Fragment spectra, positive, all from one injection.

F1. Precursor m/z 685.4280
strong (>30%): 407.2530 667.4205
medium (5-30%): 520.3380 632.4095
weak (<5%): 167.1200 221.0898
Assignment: Losses from the precursor: H2O to 667.4205. Ranked ion formulas (unconfirmed): C35H61N2O11+, score 0.54. Top candidate: [M+H]+ of C35H60N2O11. If C35H61N2O11+: fragments: 667.4205 C35H59N2O10+, 407.2530 C22H35N2O5+. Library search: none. Elutes at 383 s.

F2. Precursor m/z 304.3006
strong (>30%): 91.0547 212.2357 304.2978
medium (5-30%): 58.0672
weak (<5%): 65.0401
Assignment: [M]+ of C21H38N; probably Benzododecinium, CCCCCCCCCCCC[N+](C)(C)Cc1ccccc1 or a near isomer. Class: Benzene and substituted derivatives. This scan alone may not settle the call. Elutes at 380 s.
Peak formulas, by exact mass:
  91.0547: C7H7+
  304.2978: precursor
Chance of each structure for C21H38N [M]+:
  Benzododecinium, CCCCCCCCCCCC[N+](C)(C)Cc1ccccc1, p=83%
  not listed, p=17%

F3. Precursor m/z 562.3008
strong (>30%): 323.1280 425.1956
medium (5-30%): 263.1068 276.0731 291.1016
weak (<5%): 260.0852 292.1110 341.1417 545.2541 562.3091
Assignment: Tentative composition C30H44NO9+. Much of the strong signal is not assigned to this ion. Elutes at 377 s.

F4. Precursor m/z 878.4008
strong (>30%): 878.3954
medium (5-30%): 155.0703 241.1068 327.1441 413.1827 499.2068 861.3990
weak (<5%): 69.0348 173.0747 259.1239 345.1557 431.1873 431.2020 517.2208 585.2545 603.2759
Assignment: Tentative composition C40H64NO20+. Elutes at 378 s.
Peak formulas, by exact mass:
  69.0348: C4H5O+
  155.0703: C8H11O3+
  241.1068: C12H17O5+
  327.1441: C16H23O7+
  345.1557: C16H25O8+
  413.1827: C20H29O9+
  431.1873: C27H27O5+
  431.2020: C31H27O2+
  499.2068: C23H33NO11+•
  585.2545: C28H41O13+
  861.3990: C40H63NO19+•
  878.3954: precursor

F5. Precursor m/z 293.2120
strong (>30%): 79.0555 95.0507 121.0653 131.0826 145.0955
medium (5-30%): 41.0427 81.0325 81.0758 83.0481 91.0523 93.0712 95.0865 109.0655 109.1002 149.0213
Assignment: Likely formula C18H28O3 ([M+H]+, ion C18H29O3+). Elutes at 383 s.

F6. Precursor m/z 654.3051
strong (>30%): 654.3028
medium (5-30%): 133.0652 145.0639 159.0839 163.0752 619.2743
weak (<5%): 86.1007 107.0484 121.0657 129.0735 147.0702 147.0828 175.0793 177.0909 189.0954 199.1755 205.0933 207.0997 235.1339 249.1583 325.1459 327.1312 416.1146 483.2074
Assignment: Tentative composition C39H44NO8+. This scan alone may not settle the call. Elutes at 388 s.
Peak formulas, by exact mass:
  107.0484: C7H7O+
  121.0657: C8H9O+
  133.0652: C9H9O+
  145.0639: C10H9O+
  163.0752: C10H11O2+
  177.0909: C11H13O2+
  416.1146: C24H18NO6+
  483.2074: C30H29NO5+•
  619.2743: C39H39O7+ (H2O + NH3 lost)
  654.3028: precursor

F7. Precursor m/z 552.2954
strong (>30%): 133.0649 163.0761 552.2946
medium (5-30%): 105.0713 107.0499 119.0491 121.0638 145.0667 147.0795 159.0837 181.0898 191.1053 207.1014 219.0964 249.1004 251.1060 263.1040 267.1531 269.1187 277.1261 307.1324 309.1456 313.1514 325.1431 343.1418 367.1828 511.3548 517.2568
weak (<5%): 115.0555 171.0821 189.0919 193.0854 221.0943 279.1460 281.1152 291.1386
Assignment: Tentative composition C32H42NO7+. Elutes at 386 s.
Peak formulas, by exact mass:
  105.0713: C8H9+
  107.0499: C7H7O+
  115.0555: C9H7+
  119.0491: C8H7O+
  121.0638: C8H9O+
  133.0649: C9H9O+
  147.0795: C10H11O+
  163.0761: C10H11O2+
  189.0919: C12H13O2+
  193.0854: C11H13O3+
  207.1014: C12H15O3+
  251.1060: C17H15O2+
  269.1187: C17H17O3+
  279.1460: C12H23O7+
  291.1386: C20H19O2+
  307.1324: C20H19O3+
  325.1431: C20H21O4+
  517.2568: C32H37O6+ (H2O + NH3 lost)
  552.2946: precursor

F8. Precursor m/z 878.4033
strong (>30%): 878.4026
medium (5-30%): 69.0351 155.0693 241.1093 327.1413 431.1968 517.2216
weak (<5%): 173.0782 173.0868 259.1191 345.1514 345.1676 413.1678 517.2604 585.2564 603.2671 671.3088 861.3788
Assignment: Tentative composition C40H64NO20+. Elutes at 381 s.
Peak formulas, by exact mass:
  155.0693: C8H11O3+
  241.1093: C15H15NO2+•
  259.1191: C12H19O6+
  345.1676: C20H25O5+
  413.1678: C16H29O12+
  671.3088: C29H51O17+
  861.3788: C40H61O20+ (NH3 lost)
  878.4026: precursor

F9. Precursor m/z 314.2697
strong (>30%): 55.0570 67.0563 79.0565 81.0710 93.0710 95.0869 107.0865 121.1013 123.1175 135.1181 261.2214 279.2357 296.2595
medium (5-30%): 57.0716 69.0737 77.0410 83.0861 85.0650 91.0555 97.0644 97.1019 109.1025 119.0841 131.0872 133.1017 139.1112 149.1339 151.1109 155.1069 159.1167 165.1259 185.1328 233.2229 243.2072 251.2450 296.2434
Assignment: Ion formula C18H36NO3+; adduct and structure open. Elutes at 378 s.
Peak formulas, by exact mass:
  81.0710: C6H9+
  83.0861: C6H11+
  85.0650: C5H9O+
  91.0555: C7H7+
  93.0710: C7H9+
  97.0644: C6H9O+
  97.1019: C7H13+
  107.0865: C8H11+
  109.1025: C8H13+
  121.1013: C9H13+ (C9H23NO3 lost)
  123.1175: C9H15+ (C9H21NO3 lost)
  133.1017: C10H13+ (C8H23NO3 lost)
  135.1181: C10H15+ (C8H21NO3 lost)
  139.1112: C9H15O+ (C9H21NO2 lost)
  149.1339: C11H17+ (C7H19NO3 lost)
  151.1109: C10H15O+ (C8H21NO2 lost)
  155.1069: C9H15O2+ (C9H21NO lost)
  159.1167: C12H15+ (C6H21NO3 lost)
  261.2214: C18H29O+ (2 H2O + NH3 lost)
  296.2595: C18H34NO2+ (H2O lost)

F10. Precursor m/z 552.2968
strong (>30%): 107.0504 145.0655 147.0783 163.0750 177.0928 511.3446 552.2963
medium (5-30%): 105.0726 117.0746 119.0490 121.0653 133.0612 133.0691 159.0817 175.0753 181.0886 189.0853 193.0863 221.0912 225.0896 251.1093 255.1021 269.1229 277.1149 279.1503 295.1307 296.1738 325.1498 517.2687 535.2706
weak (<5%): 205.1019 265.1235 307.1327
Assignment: Tentative composition C32H42NO7+. Elutes at 382 s.
Peak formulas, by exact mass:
  107.0504: C7H7O+
  119.0490: C8H7O+
  121.0653: C8H9O+
  145.0655: C10H9O+
  159.0817: C11H11O+
  163.0750: C10H11O2+
  175.0753: C11H11O2+
  181.0886: C13H11N+•
  193.0863: C11H13O3+
  225.0896: C15H13O2+
  255.1021: C16H15O3+
  265.1235: C18H17O2+
  307.1327: C20H19O3+
  325.1498: C16H23NO6+•
  535.2706: C32H39O7+ (NH3 lost)
  552.2963: precursor

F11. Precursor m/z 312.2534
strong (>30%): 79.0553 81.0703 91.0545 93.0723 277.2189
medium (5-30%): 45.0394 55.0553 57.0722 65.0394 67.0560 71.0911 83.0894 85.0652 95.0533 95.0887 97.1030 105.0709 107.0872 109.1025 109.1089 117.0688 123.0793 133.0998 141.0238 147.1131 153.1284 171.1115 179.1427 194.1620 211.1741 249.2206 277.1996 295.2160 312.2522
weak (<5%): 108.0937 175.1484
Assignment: Tentative composition C18H34NO3+. Elutes at 377 s.

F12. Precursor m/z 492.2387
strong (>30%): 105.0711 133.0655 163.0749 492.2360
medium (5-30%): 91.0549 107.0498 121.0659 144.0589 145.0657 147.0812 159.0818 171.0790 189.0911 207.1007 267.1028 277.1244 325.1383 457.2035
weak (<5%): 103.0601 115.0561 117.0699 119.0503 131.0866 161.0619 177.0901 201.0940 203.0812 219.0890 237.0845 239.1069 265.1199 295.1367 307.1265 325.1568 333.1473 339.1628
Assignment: Likely formula C29H30O6 ([M+NH4]+, ion C29H34NO6+). Elutes at 377 s.
Peak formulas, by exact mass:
  91.0549: C7H7+
  105.0711: C8H9+
  107.0498: C7H7O+
  117.0699: C9H9+
  119.0503: C8H7O+
  121.0659: C8H9O+
  131.0866: C10H11+
  133.0655: C9H9O+
  145.0657: C10H9O+
  147.0812: C10H11O+
  159.0818: C11H11O+
  163.0749: C10H11O2+
  177.0901: C11H13O2+
  189.0911: C12H13O2+
  207.1007: C12H15O3+
  239.1069: C16H15O2+
  267.1028: C17H15O3+
  277.1244: C19H17O2+
  325.1568: C24H21O+ (C5H13NO5 lost)
  333.1473: C22H21O3+ (C7H13NO3 lost)
  457.2035: C29H29O5+ (H2O + NH3 lost)
  492.2360: precursor
Chance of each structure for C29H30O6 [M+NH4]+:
  c1ccc(OCC2CO2)c(Cc2cccc(Cc3ccccc3OCC3CO3)c2OCC2CO2)c1, p=9%
  CC(c1ccc(OCC2CO2)cc1)(c1ccc(OCC2CO2)cc1)c1ccc(OCC2CO2)cc1, p=6%
  c1cc(OCC2CO2)ccc1Cc1ccc(Cc2ccc(OCC3CO3)cc2)c(OCC2CO2)c1, p=4%
  not listed, p=81%

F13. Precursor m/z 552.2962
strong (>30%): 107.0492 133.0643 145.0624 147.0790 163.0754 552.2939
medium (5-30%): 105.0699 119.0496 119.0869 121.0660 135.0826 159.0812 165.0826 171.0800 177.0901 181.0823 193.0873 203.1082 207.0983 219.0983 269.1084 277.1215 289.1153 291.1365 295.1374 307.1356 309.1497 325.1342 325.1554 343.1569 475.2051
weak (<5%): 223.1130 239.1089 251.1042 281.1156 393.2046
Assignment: Tentative composition C32H42NO7+. Elutes at 385 s.
Peak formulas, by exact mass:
  105.0699: C8H9+
  107.0492: C7H7O+
  119.0496: C8H7O+
  119.0869: C9H11+
  121.0660: C8H9O+
  133.0643: C9H9O+
  159.0812: C11H11O+
  163.0754: C10H11O2+
  171.0800: C12H11O+
  177.0901: C11H13O2+
  193.0873: C11H13O3+
  203.1082: C13H15O2+
  223.1130: C16H15O+
  277.1215: C19H17O2+
  281.1156: C18H17O3+
  291.1365: C20H19O2+
  307.1356: C20H19O3+
  309.1497: C20H21O3+
  393.2046: C25H29O4+ (C7H13NO3 lost)
  552.2939: precursor

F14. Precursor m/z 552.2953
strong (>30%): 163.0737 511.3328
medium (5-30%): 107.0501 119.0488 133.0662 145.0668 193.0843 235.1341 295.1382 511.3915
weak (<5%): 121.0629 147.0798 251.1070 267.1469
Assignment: Tentative composition C32H42NO7+. This scan alone may not settle the call. Much of the strong signal is not assigned to this ion. Elutes at 379 s.

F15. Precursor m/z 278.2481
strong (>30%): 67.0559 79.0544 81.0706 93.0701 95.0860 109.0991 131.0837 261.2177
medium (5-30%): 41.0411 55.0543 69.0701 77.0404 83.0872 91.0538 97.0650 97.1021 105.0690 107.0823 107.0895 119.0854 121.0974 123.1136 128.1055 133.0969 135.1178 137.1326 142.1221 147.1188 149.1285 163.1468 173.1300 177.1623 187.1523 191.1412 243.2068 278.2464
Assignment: Tentatively the lipid FA 18:3 amide (C18H31NO, [M+H]+). Elutes at 378 s.
Peak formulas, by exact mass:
  55.0543: C4H7+
  69.0701: C5H9+
  79.0544: C6H7+ (C12H25NO lost)
  81.0706: C6H9+ (C12H23NO lost)
  91.0538: C7H7+ (C11H25NO lost)
  93.0701: C7H9+ (C11H23NO lost)
  95.0860: C7H11+ (C11H21NO lost)
  97.0650: C6H9O+ (C12H23N lost)
  97.1021: C7H13+ (C11H19NO lost)
  105.0690: C8H9+ (C10H23NO lost)
  119.0854: C9H11+ (C9H21NO lost)
  135.1178: C10H15+ (C8H17NO lost)
  137.1326: C10H17+ (C8H15NO lost)
  142.1221: C8H16NO+ (C10H16 lost)
  278.2464: precursor

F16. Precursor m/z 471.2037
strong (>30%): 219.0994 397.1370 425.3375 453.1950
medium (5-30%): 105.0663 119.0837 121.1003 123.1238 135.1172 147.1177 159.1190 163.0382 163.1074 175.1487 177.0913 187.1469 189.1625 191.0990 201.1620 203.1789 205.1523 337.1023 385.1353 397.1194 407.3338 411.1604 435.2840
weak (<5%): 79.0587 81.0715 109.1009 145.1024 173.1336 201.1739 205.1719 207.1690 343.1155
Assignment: Ion formula C26H31O8+; adduct and structure open. This scan alone may not settle the call. Elutes at 379 s.

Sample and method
Acquired on: TripleTOF 5600
Run type: pooled QC
Method: positive mode, TripleTOF 5600
Project: Nitrogen deposition soil samples
